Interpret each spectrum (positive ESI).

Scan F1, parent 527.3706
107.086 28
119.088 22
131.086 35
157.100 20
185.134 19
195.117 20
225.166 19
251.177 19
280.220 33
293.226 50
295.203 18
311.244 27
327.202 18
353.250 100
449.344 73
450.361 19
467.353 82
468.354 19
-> Best ion formula, uncertain: C33H51O5+. Elutes at 4.4 min.
Peaks: 107.086 = C8H11+ | 131.086 = C10H11+ | 157.100 = C12H13+ | 185.134 = C14H17+ | 195.117 = C15H15+ | 225.166 = C17H21+ | 251.177 = C19H23+ | 293.226 = C22H29+ | 295.203 = C21H27O+ | 353.250 = C24H33O2+ | 449.344 = C31H45O2+ loss of C2H6O3 | 467.353 = C31H47O3+ loss of C2H4O2
Structure candidates for C33H50O5 [M+H]+, most likely first: dehydropachymic acid, C=C(CCC(C(=O)O)C1C(O)CC2(C)C3=CCC4C(C)(CCC(OC(C)=O)C4(C)C)C3=CCC12C)C(C)C (38%) | other (62%)

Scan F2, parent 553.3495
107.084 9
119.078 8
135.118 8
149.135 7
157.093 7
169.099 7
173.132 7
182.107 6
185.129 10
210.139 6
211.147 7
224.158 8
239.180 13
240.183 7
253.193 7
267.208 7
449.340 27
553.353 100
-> Best ion formula, uncertain: C34H49O6+. Elutes at 4.5 min.
Peaks: 107.084 = C8H11+ | 135.118 = C10H15+ | 173.132 = C13H17+ | 211.147 = C16H19+ | 239.180 = C18H23+ | 253.193 = C19H25+ | 267.208 = C20H27+ | 449.340 = C31H45O2+ | 553.353 = C34H49O6+ (precursor)

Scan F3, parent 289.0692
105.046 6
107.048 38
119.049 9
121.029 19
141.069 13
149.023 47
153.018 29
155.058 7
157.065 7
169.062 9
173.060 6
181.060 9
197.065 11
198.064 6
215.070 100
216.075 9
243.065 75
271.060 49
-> Best ion formula, uncertain: C15H13O6+. A better scan would help confirm this. Elutes at 2.0 min.
Peaks: 107.048 = C7H7O+ | 119.049 = C8H7O+ | 121.029 = C7H5O2+ | 141.069 = C11H9+ | 149.023 = C8H5O3+ | 153.018 = C7H5O4+ | 157.065 = C11H9O+ | 173.060 = C11H9O2+ | 215.070 = C13H11O3+ loss of C2H2O3 | 243.065 = C14H11O4+ loss of CH2O2 | 271.060 = C15H11O5+ loss of H2O
Structure candidates for C15H12O6 [M+H]+, most likely first: Fustin, O=C1c2ccc(O)cc2OC(c2ccc(O)c(O)c2)C1O (12%) | other (88%)

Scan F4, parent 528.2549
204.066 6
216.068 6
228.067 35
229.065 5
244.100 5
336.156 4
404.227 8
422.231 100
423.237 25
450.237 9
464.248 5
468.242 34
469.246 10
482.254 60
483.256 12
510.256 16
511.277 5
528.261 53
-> Best ion formula, uncertain: C29H38NO8+. Elutes at 3.5 min.
Peaks: 204.066 = C11H10NO3+ | 216.068 = C12H10NO3+ | 228.067 = C13H10NO3+ | 229.065 = C17H9O+ | 244.100 = C7H18NO8+ | 422.231 = C26H32NO4+ | 464.248 = C28H34NO5+ loss of CH2O2 + H2O | 468.242 = C27H34NO6+ loss of C2H4O2 | 482.254 = C28H36NO6+ loss of CH2O2 | 528.261 = C29H38NO8+ (precursor)

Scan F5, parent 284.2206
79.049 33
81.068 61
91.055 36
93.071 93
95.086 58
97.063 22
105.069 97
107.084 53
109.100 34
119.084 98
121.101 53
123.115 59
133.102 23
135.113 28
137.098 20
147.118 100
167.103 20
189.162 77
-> Best ion formula, uncertain: C16H30NO3+. Elutes at 3.7 min.
Peaks: 81.068 = C6H9+ | 91.055 = C7H7+ | 93.071 = C7H9+ | 95.086 = C7H11+ | 97.063 = C6H9O+ | 105.069 = C8H9+ | 107.084 = C8H11+ | 109.100 = C8H13+ | 119.084 = C9H11+ | 121.101 = C9H13+ | 123.115 = C9H15+ | 133.102 = C10H13+ | 147.118 = C11H15+ | 189.162 = C14H21+ loss of C2H9NO3

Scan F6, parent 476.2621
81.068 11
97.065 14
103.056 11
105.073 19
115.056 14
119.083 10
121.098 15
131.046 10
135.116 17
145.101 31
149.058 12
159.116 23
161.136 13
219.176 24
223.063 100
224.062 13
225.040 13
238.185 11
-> Best ion formula, uncertain: C26H38NO7+. A better scan would help confirm this. Elutes at 3.6 min.
Peaks: 97.065 = C6H9O+ | 103.056 = C8H7+ | 115.056 = C9H7+ | 135.116 = C10H15+ | 145.101 = C11H13+ | 159.116 = C12H15+ | 219.176 = C15H23O+ | 225.040 = C10H9O6+

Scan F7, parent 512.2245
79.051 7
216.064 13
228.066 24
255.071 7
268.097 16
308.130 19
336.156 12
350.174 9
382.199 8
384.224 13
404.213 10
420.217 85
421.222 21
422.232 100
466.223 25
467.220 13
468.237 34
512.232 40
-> Ion C28H34NO8+, likely [M+H]+ of C28H33NO8; structure open. Elutes at 3.2 min.
Peaks: 216.064 = C12H10NO3+ | 228.066 = C13H10NO3+ | 268.097 = C16H14NO3+ | 350.174 = C22H24NO3+ | 382.199 = C23H28NO4+ | 420.217 = C26H30NO4+ loss of C2H4O4 | 422.232 = C26H32NO4+ loss of C2H2O4 | 466.223 = C27H32NO6+ loss of CH2O2 | 468.237 = C27H34NO6+ loss of CO2 | 512.232 = C28H34NO8+ (precursor)
Structure candidates for C28H33NO8 [M+H]+, most likely first: CC(=O)CCC1c2coc3c4c(cc(c23)OC1(C)CCC=C(C)C)C(=O)N(C(CCC(=O)O)C(=O)O)C4 (22%) | other (78%)

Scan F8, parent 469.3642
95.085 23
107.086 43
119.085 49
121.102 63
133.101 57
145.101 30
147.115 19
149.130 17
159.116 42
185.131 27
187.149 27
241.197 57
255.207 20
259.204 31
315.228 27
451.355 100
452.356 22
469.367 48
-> Best ion formula, uncertain: C31H49O3+. Elutes at 4.2 min.
Peaks: 95.085 = C7H11+ | 107.086 = C8H11+ | 119.085 = C9H11+ | 121.102 = C9H13+ | 133.101 = C10H13+ | 145.101 = C11H13+ | 147.115 = C11H15+ | 159.116 = C12H15+ | 185.131 = C14H17+ | 187.149 = C14H19+ | 241.197 = C18H25+ | 259.204 = C18H27O+ | 451.355 = C31H47O2+ loss of H2O | 469.367 = C31H49O3+ (precursor)

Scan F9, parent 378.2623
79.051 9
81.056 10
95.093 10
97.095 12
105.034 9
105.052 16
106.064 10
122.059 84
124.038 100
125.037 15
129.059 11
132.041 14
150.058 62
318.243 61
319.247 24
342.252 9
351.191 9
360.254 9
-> Best ion formula, uncertain: C22H36NO4+. Elutes at 3.7 min.
Peaks: 105.034 = C7H5O+ | 106.064 = C7H8N+ | 122.059 = C7H8NO+ | 124.038 = C6H6NO2+ | 318.243 = C20H32NO2+ loss of C2H4O2 | 360.254 = C22H34NO3+ loss of H2O

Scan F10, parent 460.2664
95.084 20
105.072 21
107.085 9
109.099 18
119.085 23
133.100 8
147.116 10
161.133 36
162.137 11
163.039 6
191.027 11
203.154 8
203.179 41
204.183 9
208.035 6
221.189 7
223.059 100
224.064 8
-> Tentatively COc1cc2ccc(=O)oc2c(OC)c1OCC1C(C)=CCC2C(C)(C)C(O)CCC12C or a related isomer (C26H34O6, [M+NH4]+). Elutes at 4.2 min.
Peaks: 95.084 = C7H11+ | 107.085 = C8H11+ | 119.085 = C9H11+ | 133.100 = C10H13+ | 147.116 = C11H15+ | 161.133 = C12H17+ | 163.039 = C9H7O3+ | 203.179 = C15H23+ | 221.189 = C15H25O+ | 223.059 = C11H11O5+

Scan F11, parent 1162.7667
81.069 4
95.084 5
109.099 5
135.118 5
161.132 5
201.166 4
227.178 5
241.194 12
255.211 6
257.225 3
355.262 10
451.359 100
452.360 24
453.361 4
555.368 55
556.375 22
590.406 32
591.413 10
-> Best ion formula, uncertain: C68H108NO14+. Another ion of the same compound would help confirm this. Elutes at 4.4 min.

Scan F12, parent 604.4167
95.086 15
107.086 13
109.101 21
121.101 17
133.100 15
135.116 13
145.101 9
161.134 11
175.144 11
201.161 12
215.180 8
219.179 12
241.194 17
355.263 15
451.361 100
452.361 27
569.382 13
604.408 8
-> Best ion formula, uncertain: C35H58NO7+. Elutes at 4.7 min.
Peaks: 95.086 = C7H11+ | 107.086 = C8H11+ | 109.101 = C8H13+ | 121.101 = C9H13+ | 133.100 = C10H13+ | 135.116 = C10H15+ | 145.101 = C11H13+ | 161.134 = C12H17+ | 201.161 = C15H21+ | 215.180 = C16H23+ | 241.194 = C18H25+ | 355.263 = C24H35O2+ | 569.382 = C35H53O6+ loss of H2O + NH3
Structure candidates for C35H54O7 [M+NH4]+, most likely first: Officimalonic acid H, C=C(CCC(C)C1CCC2(C)C3=C(CC(O)C12C)C1(C)CCC(OC(=O)CC(=O)OC)C(C)(C)C1CC3)C(C)C(=O)O (30%) | other (70%)

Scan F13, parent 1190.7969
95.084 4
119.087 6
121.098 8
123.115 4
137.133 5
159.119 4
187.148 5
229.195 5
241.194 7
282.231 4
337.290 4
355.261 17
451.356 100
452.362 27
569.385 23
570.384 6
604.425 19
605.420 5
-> Ion C70H112NO14+, likely [2M+NH4]+ of C35H54O7; structure open. Another ion of the same compound would help confirm this. Elutes at 4.6 min.
Peaks: 119.087 = C9H11+ | 123.115 = C9H15+ | 137.133 = C10H17+ | 187.148 = C14H19+ | 229.195 = C17H25+ | 241.194 = C18H25+ | 355.261 = C24H35O2+ | 451.356 = C31H47O2+

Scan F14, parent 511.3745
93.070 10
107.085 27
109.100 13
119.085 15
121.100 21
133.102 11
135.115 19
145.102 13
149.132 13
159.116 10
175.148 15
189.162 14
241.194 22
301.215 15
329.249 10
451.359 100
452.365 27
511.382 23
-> Best ion formula, uncertain: C33H51O4+. Elutes at 4.7 min.
Peaks: 93.070 = C7H9+ | 107.085 = C8H11+ | 109.100 = C8H13+ | 119.085 = C9H11+ | 121.100 = C9H13+ | 133.102 = C10H13+ | 145.102 = C11H13+ | 149.132 = C11H17+ | 159.116 = C12H15+ | 175.148 = C13H19+ | 189.162 = C14H21+ | 241.194 = C18H25+ | 301.215 = C20H29O2+ | 329.249 = C22H33O2+ | 451.359 = C31H47O2+ loss of C2H4O2 | 511.382 = C33H51O4+ (precursor)

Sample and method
Instrument: Maxis II HD Bruker q-TOF
Run type: standard
Material: 2,4,6-trihydroxy-2-[(4-hydroxyphenyl)methyl]-1-benzofuran-3-one
Project: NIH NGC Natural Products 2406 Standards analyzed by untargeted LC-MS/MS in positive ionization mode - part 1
Keywords: Natural Products, NIH, Standards, Spectral libraries, Pure compounds
